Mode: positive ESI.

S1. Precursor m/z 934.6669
283.263:999[C18H35O2+] 89.060:251[C4H9O2+] 284.266:217 133.086:147[C6H13O3+] 177.112:45[C8H17O4+] 87.045:45
Interpretation: Likely CCCCCCCCCCCCCCCC(=O)OCCOCCOCCOCCOCCOCCOCCOCCOCCOCCOCCOCCOCCOCCOCCO or a close isomer (C46H92O17, [M+NH4]+). Class: Fatty Acyls. tR 348 s.
Possible structures for C46H92O17 [M+NH4]+ (probability): CCCCCCCCCCCCCCCC(=O)OCCOCCOCCOCCOCCOCCOCCOCCOCCOCCOCCOCCOCCOCCOCCO (71%) | other (29%)

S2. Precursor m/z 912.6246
309.279:999[C20H37O2+] 310.282:223 89.060:159[C4H9O2+] 133.086:93[C6H13O3+] 99.044:68[C5H7O2+] 87.045:67[C4H7O2+] 111.044:41[C6H7O2+]
Interpretation: C46H90NO16+; most likely C46H86O16 as [M+NH4]+. No structure assigned. tR 348 s.

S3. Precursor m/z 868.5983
309.279:999[C20H37O2+] 310.282:236 89.060:141[C4H9O2+] 133.086:86[C6H13O3+] 99.044:63[C5H7O2+] 87.045:62[C4H7O2+]
Interpretation: Ion formula probably C44H86NO15+. tR 348 s.

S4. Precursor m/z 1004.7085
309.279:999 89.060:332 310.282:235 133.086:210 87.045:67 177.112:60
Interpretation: Low-mass fragments fit 133.086 C6H13O3+, 89.060 C4H9O2+, 87.045 C4H7O2+. Possible markers: 133.086 (polyethylene glycol unit), 89.060 (polyethylene glycol unit). tR 349 s.

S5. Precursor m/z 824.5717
309.278:999[C20H37O2+] 310.282:224 89.060:131[C4H9O2+] 133.086:77[C6H13O3+] 99.044:62[C5H7O2+] 87.045:53[C4H7O2+]
Interpretation: Ion formula probably C42H82NO14+. tR 349 s.

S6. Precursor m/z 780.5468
309.279:999[C20H37O2+] 310.282:238 89.060:108[C4H9O2+] 133.086:66[C6H13O3+] 99.044:51[C5H7O2+] 87.045:51[C4H7O2+]
Interpretation: C40H78NO13+; most likely C40H74O13 as [M+NH4]+. No structure assigned. tR 350 s.

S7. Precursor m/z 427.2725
89.060:999[C4H9O2+] 151.096:691[C6H15O4+] 133.086:273[C6H13O3+] 85.102:165[C6H13+] 324.325:158 347.316:140[C20H43O4+ (SO3 lost)] 81.070:114[C6H9+] 95.086:92[C7H11+] 85.029:92[C4H5O2+] 93.070:92[C7H9+] 109.101:92[C8H13+] 97.103:87 99.081:81[C6H11O+] 338.341:71 83.086:71[C6H11+] 95.050:63[C6H7O+] 111.081:61[C7H11O+] 107.087:61
Interpretation: [M+H]+ of C20H42O7S; a weak lead is 2-[2-(2-tetradecoxyethoxy)ethoxy]ethyl hydrogen sulfate, CCCCCCCCCCCCCCOCCOCCOCCOS(=O)(=O)O or something close to it. Class: Organic sulfuric acids and derivatives. tR 352 s.
Possible structures for C20H42O7S [M+H]+ (probability): 2-[2-(2-tetradecoxyethoxy)ethoxy]ethyl hydrogen sulfate, CCCCCCCCCCCCCCOCCOCCOCCOS(=O)(=O)O (62%) | other (38%)

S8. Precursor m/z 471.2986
89.060:999[C4H9O2+] 133.086:436[C6H13O3+] 195.123:399[C8H19O5+] 188.128:367 391.341:350[C22H47O5+ (SO3 lost)] 85.102:162[C6H13+] 177.112:105[C8H17O4+] 392.352:92 151.097:85[C6H15O4+] 107.071:67[C4H11O3+] 189.131:67 206.139:53 90.064:44
Interpretation: [M+H]+ of C22H46O8S; a weak lead is CCCCCCCCCCCCCCOCCOCCOCCOCCOS(=O)(=O)O or something close to it. tR 353 s.
Possible structures for C22H46O8S [M+H]+ (probability): CCCCCCCCCCCCCCOCCOCCOCCOCCOS(=O)(=O)O (52%) | other (48%)

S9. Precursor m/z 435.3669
89.060:999 133.086:455 85.102:172[C6H13+] 391.342:134[C22H47O5+ (C2H4O lost)] 195.123:111[C8H19O5+] 177.112:79 239.149:79[C10H23O6+ (C14H28 lost)] 97.103:44 90.064:43 83.087:41
Interpretation: [M+H]+ of C24H50O6; a weak lead is CCCCCCCCCCCCCCOCCOCCOCCOCCOCCO or something close to it. Class: Organooxygen compounds. tR 357 s.
Possible structures for C24H50O6 [M+H]+ (probability): CCCCCCCCCCCCCCOCCOCCOCCOCCOCCO (57%) | other (43%)

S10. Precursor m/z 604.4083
524.452:999 89.060:744[C4H9O2+] 479.394:546[C26H55O7+ (C2H7NO3S lost)] 133.086:510[C6H13O3+] 525.455:377 177.112:194[C8H17O4+] 480.413:170 283.175:147[C12H27O7+] 85.102:101[C6H13+] 285.278:85[C18H37O2+] 435.368:64[C24H51O6+ (C4H11NO4S lost)] 526.458:63 97.103:50 329.305:45[C20H41O3+] 117.091:44[C6H13O2+] 87.045:42[C4H7O2+] 221.138:42[C10H21O5+]
Interpretation: Ion formula probably C28H62NO10S+. The call may need more than this one scan. tR 358 s.
Possible structures for C28H58O10S [M+NH4]+ (probability): CCCCCCCCCCCCCCCCOCCOCCOCCOCCOCCOCCOS(=O)(=O)O (36%) | other (64%)

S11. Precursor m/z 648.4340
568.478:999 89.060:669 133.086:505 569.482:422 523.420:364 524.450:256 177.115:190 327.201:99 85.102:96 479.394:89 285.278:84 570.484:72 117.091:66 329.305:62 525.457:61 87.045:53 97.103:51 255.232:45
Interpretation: Losses from the precursor: SO3 to 568.478. Low-mass fragments fit 133.086 C6H13O3+, 117.091 C6H13O2+, 89.060 C4H9O2+, 85.102 C6H13+. Possible markers: 133.086 (polyethylene glycol unit), 89.060 (polyethylene glycol unit). tR 359 s.

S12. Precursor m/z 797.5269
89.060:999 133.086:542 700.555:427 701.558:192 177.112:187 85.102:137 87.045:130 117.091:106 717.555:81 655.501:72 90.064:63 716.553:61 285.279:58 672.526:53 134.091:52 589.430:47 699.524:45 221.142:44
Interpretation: Low-mass fragments fit 133.086 C6H13O3+, 117.091 C6H13O2+, 89.060 C4H9O2+, 87.045 C4H7O2+, 85.102 C6H13+. Possible markers: 133.086 (polyethylene glycol unit), 89.060 (polyethylene glycol unit). tR 359 s.

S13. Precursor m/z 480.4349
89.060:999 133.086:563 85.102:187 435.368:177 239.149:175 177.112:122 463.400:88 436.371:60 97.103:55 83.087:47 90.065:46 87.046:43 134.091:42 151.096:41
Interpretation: Low-mass fragments fit 133.086 C6H13O3+, 89.060 C4H9O2+, 85.102 C6H13+. Possible markers: 133.086 (polyethylene glycol unit), 89.060 (polyethylene glycol unit). tR 361 s.

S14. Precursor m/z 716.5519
89.060:999[C4H9O2+] 133.086:536[C6H13O3+] 177.112:169[C8H17O4+] 85.102:151[C6H13+] 117.091:102[C6H13O2+] 87.045:95[C4H7O2+] 591.435:55 285.279:52[C18H37O2+] 97.102:42[C7H13+] 90.064:41 83.086:40[C6H11+]
Interpretation: [M+NH4]+ of C36H74O12; a weak lead is CCCCCCCCCCCCCCOCCOCCOCCOCCOCCOCCOCCOCCOCCOCCOCCO or something close to it. Class: Organooxygen compounds. tR 361 s.
Possible structures for C36H74O12 [M+NH4]+ (probability): CCCCCCCCCCCCCCOCCOCCOCCOCCOCCOCCOCCOCCOCCOCCOCCO (68%) | other (32%)

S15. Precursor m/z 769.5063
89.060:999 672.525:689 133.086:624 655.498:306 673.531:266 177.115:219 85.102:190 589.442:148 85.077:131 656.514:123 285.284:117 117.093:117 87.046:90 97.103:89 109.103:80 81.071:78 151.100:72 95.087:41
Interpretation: Low-mass fragments fit 133.086 C6H13O3+, 89.060 C4H9O2+, 85.102 C6H13+. Possible markers: 133.086 (polyethylene glycol unit), 89.060 (polyethylene glycol unit). tR 367 s.

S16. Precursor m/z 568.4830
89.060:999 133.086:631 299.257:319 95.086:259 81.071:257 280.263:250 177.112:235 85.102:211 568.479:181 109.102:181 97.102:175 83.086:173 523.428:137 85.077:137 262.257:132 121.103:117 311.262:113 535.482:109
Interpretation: Low-mass fragments fit 133.086 C6H13O3+, 109.102 C8H13+, 97.102 C7H13+, 95.086 C7H11+, 89.060 C4H9O2+, 85.102 C6H13+, 83.086 C6H11+, 81.071 C6H9+. Possible markers: 133.086 (polyethylene glycol unit), 89.060 (polyethylene glycol unit). tR 367 s.

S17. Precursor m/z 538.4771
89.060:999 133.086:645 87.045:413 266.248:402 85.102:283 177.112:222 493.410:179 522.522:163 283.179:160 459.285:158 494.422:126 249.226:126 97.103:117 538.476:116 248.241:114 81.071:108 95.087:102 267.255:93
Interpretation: Low-mass fragments fit 133.086 C6H13O3+, 89.060 C4H9O2+, 87.045 C4H7O2+, 85.102 C6H13+. Possible markers: 133.086 (polyethylene glycol unit), 89.060 (polyethylene glycol unit). tR 377 s.

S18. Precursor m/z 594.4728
397.383:999[C29H49+ (C6H15NO6 lost)] 515.392:442 398.386:381 147.117:277[C11H15+] 89.060:257 161.132:231[C12H17+] 135.117:211[C10H15+] 109.101:191[C8H13+] 81.071:174 95.086:155[C7H11+] 471.366:151 175.151:143 85.102:142[C6H13+] 325.279:127 149.133:120[C11H17+] 133.086:119 97.103:118 561.499:102
Interpretation: [M+NH4]+ of C35H60O6; a weak lead is Daucosterol, CCC(CCC(C)C1CCC2C3CC=C4CC(OC5OC(CO)C(O)C(O)C5O)CCC4(C)C3CCC12C)C(C)C or something close to it. Class: Steroids and steroid derivatives. tR 380 s.
Possible structures for C35H60O6 [M+NH4]+ (probability): Daucosterol, CCC(CCC(C)C1CCC2C3CC=C4CC(OC5OC(CO)C(O)C(O)C5O)CCC4(C)C3CCC12C)C(C)C (7%) | COCCOCCOCCC(=O)OC1CCC2(C)C(=CCC3C2CCC2(C)C(C(C)CCCC(C)(C)O)CCC32)C1 (4%) | other (89%)

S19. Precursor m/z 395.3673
395.367:999[C29H47+ precursor] 81.070:663[C6H9+] 147.117:639[C11H15+] 95.086:517[C7H11+] 145.101:495[C11H13+] 159.117:477[C12H15+] 133.101:438[C10H13+] 109.102:406[C8H13+] 161.133:336[C12H17+] 135.117:283[C10H15+] 97.102:241[C7H13+] 107.086:220[C8H11+] 83.086:219[C6H11+] 105.070:215[C8H9+] 93.070:204[C7H9+] 173.132:203[C13H17+] 85.102:197[C6H13+] 123.118:192
Interpretation: C29H47+; most likely C29H50O2 as [M+H-2H2O]+. No structure assigned. Class: Steroids and steroid derivatives. tR 381 s.

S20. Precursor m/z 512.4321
99.044:999[C5H7O2+] 211.133:908[C12H19O3+] 193.122:879[C12H17O2+] 175.112:616[C12H15O+] 133.101:542[C10H13+] 101.060:380[C5H9O2+] 113.060:379[C6H9O2+] 85.065:303[C5H9O+] 129.055:187[C6H9O3+] 89.060:175 147.117:147[C11H15+] 212.136:128 157.103:121 105.071:119 194.129:117 151.114:113 133.087:102 176.118:99
Interpretation: C30H58NO5+; most likely C30H54O5 as [M+NH4]+. No structure assigned. tR 382 s.

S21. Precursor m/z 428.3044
107.071:999[C4H11O3+] 89.060:363[C4H9O2+] 331.321:164[C20H43O3+ (H3NO3S lost)] 85.029:107[C4H5O2+] 85.103:70 81.071:67[C6H9+] 411.361:66 95.086:66[C7H11+] 332.330:60 109.103:44
Interpretation: [M+NH4]+ of C20H42O6S; a weak lead is 2-(2-hexadecoxyethoxy)ethyl hydrogen sulfate, CCCCCCCCCCCCCCCCOCCOCCOS(=O)(=O)O or something close to it. Class: Organic sulfuric acids and derivatives. tR 382 s.
Possible structures for C20H42O6S [M+NH4]+ (probability): 2-(2-hexadecoxyethoxy)ethyl hydrogen sulfate, CCCCCCCCCCCCCCCCOCCOCCOS(=O)(=O)O (69%) | other (31%)

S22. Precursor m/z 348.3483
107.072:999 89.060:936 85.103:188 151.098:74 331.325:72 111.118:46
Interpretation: Low-mass fragments fit 89.060 C4H9O2+. Possible markers: 89.060 (polyethylene glycol unit). tR 382 s.

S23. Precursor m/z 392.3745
89.060:999 151.097:616[C6H15O4+] 149.023:438 133.086:280 150.027:174 375.347:164[C22H47O4+ (NH3 lost)] 85.102:144[C6H13+] 376.357:60 107.072:57 97.103:46
Interpretation: Ion formula probably C22H50NO4+. tR 383 s.
Possible structures for C22H46O4 [M+NH4]+ (probability): 2-[2-(2-hexadecoxyethoxy)ethoxy]ethanol, CCCCCCCCCCCCCCCCOCCOCCOCCO (41%) | other (59%)

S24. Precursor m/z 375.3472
89.060:999 151.099:372 87.045:212[C4H7O2+] 133.086:187 85.102:179[C6H13+] 131.072:130 97.103:58 107.072:52
Interpretation: Ion formula probably C22H47O4+. This ion alone may not settle the call. tR 384 s.

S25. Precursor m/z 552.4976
280.263:999[C18H34NO+] 262.253:287[C18H32N+] 263.241:279 264.273:235 281.267:227 250.253:219[C17H32N+] 298.274:141[C18H36NO2+] 314.269:131[C18H36NO3+] 81.070:99[C6H9+] 95.086:94[C7H11+] 266.248:82[C17H32NO+] 109.066:77 97.102:76[C7H13+] 109.102:74[C8H13+] 278.289:74 264.243:69 83.086:61[C6H11+] 534.502:60
Interpretation: Ion formula probably C34H66NO4+. tR 386 s.

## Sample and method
Species: Homo sapiens
Acquired on: Q Exactive
Preparation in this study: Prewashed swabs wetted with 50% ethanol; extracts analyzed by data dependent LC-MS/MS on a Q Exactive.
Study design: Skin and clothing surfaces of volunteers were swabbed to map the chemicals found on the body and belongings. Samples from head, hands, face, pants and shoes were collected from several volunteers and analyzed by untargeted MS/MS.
Material: skin and surface swab
Extract: 50% ethanol swab
Project: Wide MS Course Group 1 Person 1.1 through 1.4
Repository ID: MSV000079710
